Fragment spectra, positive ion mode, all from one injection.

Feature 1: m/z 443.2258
mz:123.042 int:1.00 | mz:123.080 int:0.42 ion:C8H11O+ | mz:137.059 int:0.73 | mz:181.085 int:0.61 | mz:195.100 int:0.36 | mz:197.080 int:0.71 |
mz:235.132 int:0.38 | mz:237.109 int:0.70 | mz:255.121 int:0.76 | mz:311.148 int:0.41 ion:C14H24NaO6+
What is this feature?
C20H36NaO9+; most likely C20H36O9 as [M+Na]+. No structure assigned. Estimated probability 0.71. RT = 527 s

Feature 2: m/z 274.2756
mz:70.067 int:0.06 | mz:88.076 int:0.12 ion:C4H10NO+ | mz:97.067 int:0.06 | mz:102.092 int:0.10 ion:C5H12NO+ | mz:106.086 int:0.10 ion:C4H12NO2+ | mz:109.101 int:0.07 ion:C8H13+ |
mz:123.082 int:0.07 | mz:230.140 int:0.09 | mz:256.264 int:0.18 ion:C16H34NO+ loss of H2O | mz:274.275 int:1.00 ion:precursor
Best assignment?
Tentatively Lauryldiethanolamine, CCCCCCCCCCCCN(CCO)CCO or a related isomer (C16H35NO2, [M+H]+). Estimated probability 0.55. RT = 582 s.
Candidates, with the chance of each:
0.33 Lauryldiethanolamine, CCCCCCCCCCCCN(CCO)CCO as [M+H]+
0.20 Palmitic acid, CCCCCCCCCCCCCCCC(=O)O as [M+NH4]+
0.47 something else

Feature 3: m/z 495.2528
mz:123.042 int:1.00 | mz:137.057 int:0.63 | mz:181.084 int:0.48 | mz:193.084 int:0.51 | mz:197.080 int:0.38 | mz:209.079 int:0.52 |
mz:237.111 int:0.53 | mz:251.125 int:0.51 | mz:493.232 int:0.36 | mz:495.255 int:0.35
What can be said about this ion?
No confident formula. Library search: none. RT = 690 s

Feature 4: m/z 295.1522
mz:123.043 int:0.18 | mz:179.069 int:1.00 | mz:195.099 int:0.17 | mz:221.118 int:0.16 | mz:235.095 int:0.24 ion:C11H16NaO4+ loss of C3H8O | mz:235.132 int:0.39 |
mz:237.110 int:0.90 | mz:293.139 int:0.37 | mz:293.174 int:0.20 | mz:295.153 int:0.35
What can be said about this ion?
Best ion formula, uncertain: C14H24NaO5+. Estimated probability 0.80. RT = 718 s.
Candidates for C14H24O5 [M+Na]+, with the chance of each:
0.16 1,2-bis[(4S)-2,2-dimethyl-1,3-dioxolan-4-yl]but-3-en-2-ol, C=CC(O)(CC1COC(C)(C)O1)C1COC(C)(C)O1
0.84 something else

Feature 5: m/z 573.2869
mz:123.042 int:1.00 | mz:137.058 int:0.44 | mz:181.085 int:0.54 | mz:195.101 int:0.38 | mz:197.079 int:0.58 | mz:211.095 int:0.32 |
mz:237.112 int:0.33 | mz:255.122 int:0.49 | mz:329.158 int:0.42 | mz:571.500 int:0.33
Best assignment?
Tentative formulas, best first: C35H41O7+ (score 0.12, explains 83%); C26H46NaO12+ (score 0.10, explains 87%). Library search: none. RT = 721 s

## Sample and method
MS platform: maXis
Study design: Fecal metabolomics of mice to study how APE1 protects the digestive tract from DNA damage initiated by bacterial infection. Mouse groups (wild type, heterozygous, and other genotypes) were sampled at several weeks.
Run details: method: C18 RP-UHPLC, positive mode, maXis Impact; run type: blank
Title: SEED Mouse Fecal
Keywords: mouse, fecal, SEED
Repository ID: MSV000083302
